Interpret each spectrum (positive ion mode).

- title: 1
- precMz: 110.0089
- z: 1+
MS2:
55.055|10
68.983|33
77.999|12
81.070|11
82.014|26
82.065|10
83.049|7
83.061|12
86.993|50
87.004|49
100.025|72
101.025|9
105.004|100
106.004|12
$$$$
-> Reads as magnesium adduct ion (MgC3H4NO2+). RT = 48 s

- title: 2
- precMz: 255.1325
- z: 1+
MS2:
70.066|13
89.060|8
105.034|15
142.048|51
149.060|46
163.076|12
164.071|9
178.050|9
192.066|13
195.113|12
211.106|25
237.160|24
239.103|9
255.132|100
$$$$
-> Low-mass fragments fit 89.060 C4H9O2+, 70.066 C4H8N+. Commonly read as 89.060 (polyethylene glycol unit), 70.066 (proline immonium), though other structures fit. RT = 33 s

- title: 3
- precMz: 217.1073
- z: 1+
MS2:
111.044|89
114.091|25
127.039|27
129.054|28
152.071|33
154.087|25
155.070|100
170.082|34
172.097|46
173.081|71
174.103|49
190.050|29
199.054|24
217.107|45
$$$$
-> Low-mass fragments fit 174.103 C10H12N3+, 173.081 C8H13O4+, 172.097 C8H14NO3+, 170.082 C8H12NO3+, 155.070 C8H11O3+, 154.087 C8H12NO2+, 152.071 C8H10NO2+, 129.054 C6H9O3+, 127.039 C6H7O3+, 114.091 C6H12NO+, 111.044 C6H7O2+. RT = 38 s

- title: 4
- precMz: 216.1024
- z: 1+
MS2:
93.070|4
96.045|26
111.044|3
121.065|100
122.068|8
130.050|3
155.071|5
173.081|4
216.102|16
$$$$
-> Ion formula probably C13H14NO2+. RT = 46 s.
Peak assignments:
- m/z 216.102 C13H14NO2+ precursor
- m/z 121.065 C8H9O+ (loss of C5H5NO)
- m/z 96.045 C5H6NO+ (loss of C8H8O)
- m/z 93.070 C7H9+ (loss of C6H5NO2)

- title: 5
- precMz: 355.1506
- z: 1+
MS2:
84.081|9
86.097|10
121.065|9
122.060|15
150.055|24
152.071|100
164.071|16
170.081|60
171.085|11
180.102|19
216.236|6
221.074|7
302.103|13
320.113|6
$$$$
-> C16H23N2O7+; most likely C16H22N2O7 as [M+H]+. No structure assigned. RT = 47 s.
Peak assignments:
- m/z 320.113 C16H18NO6+ (loss of H2O + NH3)
- m/z 302.103 C16H16NO5+ (loss of 2 H2O + NH3)
- m/z 180.102 C10H14NO2+ (loss of C6H9NO5)
- m/z 170.081 C8H12NO3+ (loss of C8H11NO4)
- m/z 164.071 C9H10NO2+ (loss of C7H13NO5)
- m/z 152.071 C8H10NO2+
- m/z 150.055 C8H8NO2+
- m/z 122.060 C7H8NO+
- m/z 121.065 C8H9O+
- m/z 86.097 C5H12N+
- m/z 84.081 C5H10N+

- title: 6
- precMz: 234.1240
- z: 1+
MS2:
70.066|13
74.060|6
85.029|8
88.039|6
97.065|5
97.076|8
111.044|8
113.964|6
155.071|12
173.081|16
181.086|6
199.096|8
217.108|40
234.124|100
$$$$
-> Ion formula probably C12H16N3O2+. This scan alone may not settle the call. RT = 43 s

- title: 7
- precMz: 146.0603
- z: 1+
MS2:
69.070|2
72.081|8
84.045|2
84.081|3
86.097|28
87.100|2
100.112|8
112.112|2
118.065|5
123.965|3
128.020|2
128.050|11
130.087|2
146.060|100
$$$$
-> The ion is C9H8NO+. RT = 45 s

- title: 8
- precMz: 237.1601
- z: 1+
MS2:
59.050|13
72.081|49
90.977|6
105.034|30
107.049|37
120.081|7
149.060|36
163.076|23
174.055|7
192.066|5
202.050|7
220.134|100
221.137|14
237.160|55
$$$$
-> [M+H]+ of C13H20N2O2; best candidate, uncertain: N-(4-aminobutyl)-3-(4-hydroxyphenyl)propanimidic acid, NCCCCNC(=O)CCc1ccc(O)cc1. RT = 40 s.
Peak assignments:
- m/z 237.160 C13H21N2O2+ precursor
- m/z 220.134 C13H18NO2+ (loss of NH3)
- m/z 163.076 C10H11O2+ (loss of C3H10N2)
- m/z 149.060 C9H9O2+ (loss of C4H12N2)
- m/z 120.081 C8H10N+ (loss of C5H11NO2)
- m/z 107.049 C7H7O+ (loss of C6H14N2O)
- m/z 105.034 C7H5O+ (loss of C6H16N2O)
- m/z 72.081 C4H10N+ (loss of C9H11NO2)
- m/z 59.050 C3H7O+ (loss of C10H14N2O)
Structure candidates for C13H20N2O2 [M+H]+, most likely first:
- 0.52 N-(4-aminobutyl)-3-(4-hydroxyphenyl)propanimidic acid, NCCCCNC(=O)CCc1ccc(O)cc1
- 0.09 N-(4-aminobutyl)-3-(2-hydroxyphenyl)propanamide, NCCCCNC(=O)CCc1ccccc1O
- 0.39 none of these

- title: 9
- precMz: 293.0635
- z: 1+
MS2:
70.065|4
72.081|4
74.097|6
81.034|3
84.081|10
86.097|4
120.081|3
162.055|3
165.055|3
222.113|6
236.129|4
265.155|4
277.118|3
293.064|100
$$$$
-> Low-mass fragments fit 86.097 C5H12N+, 84.081 C5H10N+, 81.034 C5H5O+, 74.097 C4H12N+, 72.081 C4H10N+, 70.065 C4H8N+. Commonly read as 86.097 (leucine or isoleucine immonium), 84.081 (lysine or pipecolate immonium), 70.065 (proline immonium), though other structures fit. RT = 36 s

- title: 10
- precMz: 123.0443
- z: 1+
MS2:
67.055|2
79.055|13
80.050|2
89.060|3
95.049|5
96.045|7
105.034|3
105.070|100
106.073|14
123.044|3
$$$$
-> Ion formula probably C7H7O2+. May be an in-source fragment. Much of the strong signal is not assigned to this ion. RT = 43 s

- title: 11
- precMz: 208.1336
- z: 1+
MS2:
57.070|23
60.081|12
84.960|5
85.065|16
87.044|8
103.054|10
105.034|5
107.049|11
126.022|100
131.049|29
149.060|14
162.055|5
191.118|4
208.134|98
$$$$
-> Ion formula probably C12H18NO2+. RT = 41 s.
Peak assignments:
- m/z 208.134 C12H18NO2+ precursor
- m/z 149.060 C9H9O2+ (loss of C3H9N)
- m/z 131.049 C9H7O+ (loss of C3H11NO)
- m/z 107.049 C7H7O+ (loss of C5H11NO)
- m/z 105.034 C7H5O+ (loss of C5H13NO)
- m/z 103.054 C8H7+ (loss of C4H11NO2)
- m/z 87.044 C4H7O2+ (loss of C8H11N)
- m/z 85.065 C5H9O+ (loss of C7H9NO)
- m/z 60.081 C3H10N+ (loss of C9H8O2)
- m/z 57.070 C4H9+ (loss of C8H9NO2)
Structure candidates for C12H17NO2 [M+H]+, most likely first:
- 0.10 Phenylalanine betaine, C[N+](C)(C)C(Cc1ccccc1)C(=O)[O-]
- 0.90 none of these

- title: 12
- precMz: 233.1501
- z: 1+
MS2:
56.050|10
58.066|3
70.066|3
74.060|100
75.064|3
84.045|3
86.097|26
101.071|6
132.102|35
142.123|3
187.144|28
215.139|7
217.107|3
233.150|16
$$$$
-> C10H21N2O4+; most likely C10H20N2O4 as [M+H]+. No structure assigned. Likely class: Carboxylic acids and derivatives. RT = 32 s.
Peak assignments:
- m/z 233.150 C10H21N2O4+ precursor
- m/z 215.139 C10H19N2O3+ (loss of H2O)
- m/z 187.144 C9H19N2O2+ (loss of CH2O2)
- m/z 132.102 C6H14NO2+ (loss of C4H7NO2)
- m/z 101.071 C4H9N2O+ (loss of C6H12O3)
- m/z 86.097 C5H12N+ (loss of C5H9NO4)
- m/z 74.060 C3H8NO+ (loss of C7H13NO3)
- m/z 56.050 C3H6N+ (loss of C7H15NO4)
Structure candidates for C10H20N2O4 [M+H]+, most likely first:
- 0.30 Threonylleucine, CC(C)CC(NC(=O)C(N)C(C)O)C(=O)O
- 0.10 Thr-Ile, CCC(C)C(NC(=O)C(N)C(C)O)C(=O)O
- 0.60 none of these

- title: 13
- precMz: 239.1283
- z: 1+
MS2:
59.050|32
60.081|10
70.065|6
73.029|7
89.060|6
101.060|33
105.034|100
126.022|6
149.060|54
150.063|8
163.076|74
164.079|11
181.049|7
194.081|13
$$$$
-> C13H19O4+; most likely C13H18O4 as [M+H]+. No structure assigned. RT = 49 s.
Peak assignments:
- m/z 181.049 C9H9O4+ (loss of C4H10)
- m/z 163.076 C10H11O2+ (loss of C3H8O2)
- m/z 149.060 C9H9O2+ (loss of C4H10O2)
- m/z 105.034 C7H5O+ (loss of C6H14O3)
- m/z 101.060 C5H9O2+ (loss of C8H10O2)
- m/z 89.060 C4H9O2+ (loss of C9H10O2)
- m/z 73.029 C3H5O2+ (loss of C10H14O2)
- m/z 59.050 C3H7O+ (loss of C10H12O3)

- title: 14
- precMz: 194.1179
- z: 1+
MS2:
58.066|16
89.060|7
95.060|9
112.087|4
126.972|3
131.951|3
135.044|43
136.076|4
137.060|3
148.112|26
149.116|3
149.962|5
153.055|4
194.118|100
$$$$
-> C11H16NO2+; most likely C11H15NO2 as [M+H]+. No structure assigned. RT = 42 s.
Peak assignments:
- m/z 194.118 C11H16NO2+ precursor
- m/z 148.112 C10H14N+ (loss of CH2O2)
- m/z 137.060 C8H9O2+ (loss of C3H7N)
- m/z 136.076 C8H10NO+ (loss of C3H6O)
- m/z 135.044 C8H7O2+ (loss of C3H9N)
- m/z 58.066 C3H8N+ (loss of C8H8O2)

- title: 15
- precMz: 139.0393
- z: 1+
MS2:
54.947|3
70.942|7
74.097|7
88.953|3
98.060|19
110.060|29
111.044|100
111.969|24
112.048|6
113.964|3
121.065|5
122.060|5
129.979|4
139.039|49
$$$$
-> C7H7O3+; most likely C7H6O3 as [M+H]+. No structure assigned. RT = 34 s.
Peak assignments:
- m/z 139.039 C7H7O3+ precursor
- m/z 111.044 C6H7O2+ (loss of CO)
Structure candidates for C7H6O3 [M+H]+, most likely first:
- 0.11 COC1=CC(=O)C=CC1=O
- 0.10 4-methoxycyclohexa-3,5-diene-1,2-dione, COC1=CC(=O)C(=O)C=C1
- 0.05 2,5-Dihydroxybenzaldehyde, O=Cc1cc(O)ccc1O
- 0.05 2-hydroxy-5-methylcyclohexa-2,5-diene-1,4-dione, CC1=CC(=O)C(O)=CC1=O
- 0.69 none of these

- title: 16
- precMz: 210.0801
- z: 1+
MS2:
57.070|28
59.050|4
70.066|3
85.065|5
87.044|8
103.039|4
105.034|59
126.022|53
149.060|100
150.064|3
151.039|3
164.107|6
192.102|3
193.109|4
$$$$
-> C7H16NO4S+; most likely C7H15NO4S as [M+H]+. No structure assigned. Likely class: Fatty Acyls. RT = 35 s.
Peak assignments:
- m/z 126.022 C2H8NO3S+ (loss of C5H8O)
- m/z 105.034 C7H5O+ (loss of H11NO3S)
- m/z 103.039 C4H7O3+ (loss of C3H9NOS)
- m/z 87.044 C4H7O2+ (loss of C3H9NO2S)
- m/z 85.065 C5H9O+ (loss of C2H7NO3S)
- m/z 57.070 C4H9+ (loss of C3H7NO4S)
Structure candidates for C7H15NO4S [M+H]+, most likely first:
- 0.06 Tau-C5:0, CCCCC(=O)NCCS(=O)(=O)O (in silico)
- 0.05 CC(C)CC(=O)NCCS(=O)(=O)O (in silico)
- 0.89 none of these

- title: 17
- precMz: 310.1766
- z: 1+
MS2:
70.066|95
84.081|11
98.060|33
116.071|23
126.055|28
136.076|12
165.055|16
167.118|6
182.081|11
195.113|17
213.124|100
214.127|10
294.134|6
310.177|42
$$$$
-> [M+H]+ of C15H23N3O4; probably Pro-Pro-Pro, O=C(O)C1CCCN1C(=O)C1CCCN1C(=O)C1CCCN1 or a near isomer. Likely class: Polypeptides. RT = 34 s.
Peak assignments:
- m/z 310.177 C15H24N3O4+ precursor
- m/z 213.124 C10H17N2O3+ (loss of C5H7NO)
- m/z 195.113 C10H15N2O2+ (loss of C5H9NO2)
- m/z 182.081 C9H12NO3+ (loss of C6H12N2O)
- m/z 167.118 C9H15N2O+ (loss of C6H9NO3)
- m/z 165.055 C9H9O3+ (loss of C6H15N3O)
- m/z 136.076 C8H10NO+ (loss of C7H14N2O3)
- m/z 126.055 C6H8NO2+ (loss of C9H16N2O2)
- m/z 116.071 C5H10NO2+ (loss of C10H14N2O2)
- m/z 98.060 C5H8NO+
- m/z 84.081 C5H10N+
- m/z 70.066 C4H8N+
Structure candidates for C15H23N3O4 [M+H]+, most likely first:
- 0.77 Pro-Pro-Pro, O=C(O)C1CCCN1C(=O)C1CCCN1C(=O)C1CCCN1
- 0.23 none of these

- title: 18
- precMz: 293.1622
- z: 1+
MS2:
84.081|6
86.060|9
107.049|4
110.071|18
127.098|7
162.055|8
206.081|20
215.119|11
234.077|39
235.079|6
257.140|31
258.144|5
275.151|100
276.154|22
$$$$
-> Neutral losses: H2O to 275.151, 2 H2O to 257.140. Low-mass fragments fit 127.098 C5H11N4+, 110.071 C5H8N3+, 86.060 C4H8NO+, 84.081 C5H10N+. Commonly read as 110.071 (histidine immonium), though other structures fit. RT = 44 s

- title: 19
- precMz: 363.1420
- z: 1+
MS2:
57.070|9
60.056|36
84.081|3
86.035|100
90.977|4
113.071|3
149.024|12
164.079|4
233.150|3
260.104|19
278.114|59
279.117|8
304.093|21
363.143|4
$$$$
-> No annotation. RT = 41 s

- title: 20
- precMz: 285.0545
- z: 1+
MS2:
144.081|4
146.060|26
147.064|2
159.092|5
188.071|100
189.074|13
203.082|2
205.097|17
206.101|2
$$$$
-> Likely 3-(1H-indol-3-yl)-2-(sulfoamino)propanoic acid, O=C(O)C(Cc1c[nH]c2ccccc12)NS(=O)(=O)O (C11H12N2O5S, [M+H]+). RT = 44 s.
Peak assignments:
- m/z 205.097 C11H13N2O2+ (*NC(Cc1c[nH]c2ccccc12)C(=O)O)
- m/z 188.071 C11H10NO2+ (*C(Cc1c[nH]c2ccccc12)C(=O)O)
- m/z 159.092 C10H11N2+ tryptophan immonium
- m/z 146.060 C9H8NO+ (loss of C2H5NO4S)
Structure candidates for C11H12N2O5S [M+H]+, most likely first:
- 0.71 3-(1H-indol-3-yl)-2-(sulfoamino)propanoic acid, O=C(O)C(Cc1c[nH]c2ccccc12)NS(=O)(=O)O
- 0.29 none of these

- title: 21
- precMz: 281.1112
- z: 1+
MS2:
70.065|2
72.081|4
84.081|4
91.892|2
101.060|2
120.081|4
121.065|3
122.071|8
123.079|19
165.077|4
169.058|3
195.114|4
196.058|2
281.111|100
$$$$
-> Ion formula probably C11H18N2NaO5+. This ion alone may not settle the call. RT = 33 s.
Peak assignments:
- m/z 281.111 C11H18N2NaO5+ precursor
- m/z 196.058 C7H11NNaO4+ (loss of C4H7NO)
- m/z 195.114 C10H15N2O2+ (loss of CH3NaO3)
- m/z 169.058 C5H10N2NaO3+ (loss of C6H8O2)
- m/z 123.079 C6H12NaO+ (loss of C5H6N2O4)
- m/z 121.065 C8H9O+ (loss of C3H9N2NaO4)
- m/z 120.081 C8H10N+ (loss of C3H8NNaO5)
- m/z 101.060 C5H9O2+ (loss of C6H9N2NaO3)
- m/z 84.081 C5H10N+ (loss of C6H8NNaO5)
- m/z 72.081 C4H10N+
- m/z 70.065 C4H8N+

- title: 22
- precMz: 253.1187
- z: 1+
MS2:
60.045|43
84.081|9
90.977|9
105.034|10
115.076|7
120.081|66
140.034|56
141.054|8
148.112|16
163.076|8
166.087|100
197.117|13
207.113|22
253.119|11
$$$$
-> [M+H]+ of C12H16N2O4; probably Ser-phe, NC(CO)C(=O)NC(Cc1ccccc1)C(=O)O or a near isomer. Likely class: Carboxylic acids and derivatives. RT = 49 s.
Peak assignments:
- m/z 253.119 C12H17N2O4+ precursor
- m/z 207.113 C11H15N2O2+ (loss of CH2O2)
- m/z 197.117 C11H17O3+ (loss of CN2O)
- m/z 166.087 C9H12NO2+ (loss of C3H5NO2)
- m/z 163.076 C10H11O2+ (loss of C2H6N2O2)
- m/z 148.112 C10H14N+ (loss of C2H3NO4)
- m/z 141.054 C7H9O3+ (loss of C5H8N2O)
- m/z 140.034 C6H6NO3+ (loss of C6H11NO)
- m/z 120.081 C8H10N+ (loss of C4H7NO4)
- m/z 115.076 C6H11O2+ (loss of C6H6N2O2)
- m/z 105.034 C7H5O+ (loss of C5H12N2O3)
- m/z 84.081 C5H10N+ (loss of C7H7NO4)
- m/z 60.045 C2H6NO+ (loss of C10H11NO3)
Structure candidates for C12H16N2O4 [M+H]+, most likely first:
- 0.46 Ser-phe, NC(CO)C(=O)NC(Cc1ccccc1)C(=O)O
- 0.54 none of these

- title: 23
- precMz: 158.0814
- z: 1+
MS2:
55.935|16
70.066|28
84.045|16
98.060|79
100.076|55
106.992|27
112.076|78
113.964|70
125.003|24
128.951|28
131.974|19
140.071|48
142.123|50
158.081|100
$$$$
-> C7H12NO3+; most likely C7H11NO3 as [M+H]+. No structure assigned. RT = 32 s.
Peak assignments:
- m/z 158.081 C7H12NO3+ precursor
- m/z 140.071 C7H10NO2+ (loss of H2O)
- m/z 112.076 C6H10NO+ (loss of CH2O2)
- m/z 100.076 C5H10NO+ (loss of C2H2O2)
- m/z 98.060 C5H8NO+ (loss of C2H4O2)
- m/z 84.045 C4H6NO+ (loss of C3H6O2)
- m/z 70.066 C4H8N+ (loss of C3H4O3)
Structure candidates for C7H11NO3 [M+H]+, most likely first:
- 0.14 N-acetylproline, CC(=O)N1CCCC1C(=O)O
- 0.86 none of these

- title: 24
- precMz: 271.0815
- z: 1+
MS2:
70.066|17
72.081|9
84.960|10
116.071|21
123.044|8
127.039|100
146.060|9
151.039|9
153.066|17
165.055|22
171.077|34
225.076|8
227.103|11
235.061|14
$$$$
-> Neutral losses: 2 H2O to 235.061. Low-mass fragments fit 153.066 C7H9N2O2+, 146.060 C9H8NO+, 127.039 C6H7O3+, 123.044 C7H7O2+, 116.071 C5H10NO2+, 70.066 C4H8N+. Commonly read as 70.066 (proline immonium), though other structures fit. RT = 37 s

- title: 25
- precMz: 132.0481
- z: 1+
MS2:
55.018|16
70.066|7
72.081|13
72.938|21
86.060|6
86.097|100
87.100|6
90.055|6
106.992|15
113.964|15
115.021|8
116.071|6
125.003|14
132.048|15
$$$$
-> Low-mass fragments fit 86.060 C4H8NO+, 72.081 C4H10N+, 70.066 C4H8N+, 55.018 C3H3O+. RT = 49 s

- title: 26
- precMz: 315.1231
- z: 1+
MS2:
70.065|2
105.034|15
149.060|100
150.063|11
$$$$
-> Likely Diethylene glycol dibenzoate, O=C(OCCOCCOC(=O)c1ccccc1)c1ccccc1 (C18H18O5, [M+H]+). RT = 40 s.
Peak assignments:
- m/z 149.060 C9H9O2+ (*CCOC(=O)c1ccccc1)
- m/z 105.034 C7H5O+ benzoyl
Structure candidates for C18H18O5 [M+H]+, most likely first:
- 0.84 Diethylene glycol dibenzoate, O=C(OCCOCCOC(=O)c1ccccc1)c1ccccc1
- 0.16 none of these

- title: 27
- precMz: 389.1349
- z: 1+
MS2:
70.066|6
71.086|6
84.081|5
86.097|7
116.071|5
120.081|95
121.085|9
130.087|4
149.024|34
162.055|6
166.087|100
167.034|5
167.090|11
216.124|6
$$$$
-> Formula candidates: C19H21N2O7+ 0.82. The first would be C19H20N2O7 as [M+H]+. Under C19H21N2O7+: main product ions: 167.034 C8H7O4+, 166.087 C9H12NO2+, 162.055 C9H8NO2+, 149.024 C8H5O3+, 120.081 C8H10N+, 116.071 C5H10NO2+, 86.097 C5H12N+, 84.081 C5H10N+, 71.086 C5H11+, 70.066 C4H8N+. RT = 32 s

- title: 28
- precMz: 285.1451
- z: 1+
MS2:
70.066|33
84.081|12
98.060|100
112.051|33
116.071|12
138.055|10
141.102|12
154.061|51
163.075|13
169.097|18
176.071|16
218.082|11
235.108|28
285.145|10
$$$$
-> Ion formula probably C13H21N2O5+. RT = 31 s.
Peak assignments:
- m/z 285.145 C13H21N2O5+ precursor
- m/z 235.108 C12H15N2O3+ (loss of CH6O2)
- m/z 218.082 C12H12NO3+ (loss of CH9NO2)
- m/z 176.071 C10H10NO2+ (loss of C3H11NO3)
- m/z 169.097 C8H13N2O2+ (loss of C5H8O3)
- m/z 163.075 C10H11O2+ (loss of C3H10N2O3)
- m/z 141.102 C7H13N2O+ (loss of C6H8O4)
- m/z 138.055 C7H8NO2+ (loss of C6H13NO3)
- m/z 116.071 C5H10NO2+ (loss of C8H11NO3)
- m/z 98.060 C5H8NO+ (loss of C8H13NO4)
- m/z 84.081 C5H10N+
- m/z 70.066 C4H8N+

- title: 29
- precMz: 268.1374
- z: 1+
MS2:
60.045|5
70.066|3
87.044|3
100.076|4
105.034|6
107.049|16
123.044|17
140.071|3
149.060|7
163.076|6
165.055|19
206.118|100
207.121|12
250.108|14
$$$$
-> Ion formula probably C14H22NO2S+. RT = 42 s.
Peak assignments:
- m/z 206.118 C12H16NO2+ (loss of C2H6S)
- m/z 163.076 C10H11O2+ (loss of C4H11NS)
- m/z 149.060 C9H9O2+ (loss of C5H13NS)
- m/z 123.044 C7H7O2+ (loss of C7H15NS)
- m/z 107.049 C7H7O+ (loss of C7H15NOS)
- m/z 105.034 C7H5O+ (loss of C7H17NOS)
- m/z 60.045 C2H6NO+
Structure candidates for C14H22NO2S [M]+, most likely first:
- 0.18 C[S+](C)CCCNC(=O)CCc1ccc(O)cc1 (in silico)
- 0.82 none of these

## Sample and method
Organism: Mus musculus
Instrument: Q Exactive
Study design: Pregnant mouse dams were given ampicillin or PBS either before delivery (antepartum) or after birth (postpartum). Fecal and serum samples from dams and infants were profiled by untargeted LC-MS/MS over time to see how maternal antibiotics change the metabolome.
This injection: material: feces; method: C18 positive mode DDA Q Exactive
Project: Maternal Infant Mouse Antibiotics
Accession: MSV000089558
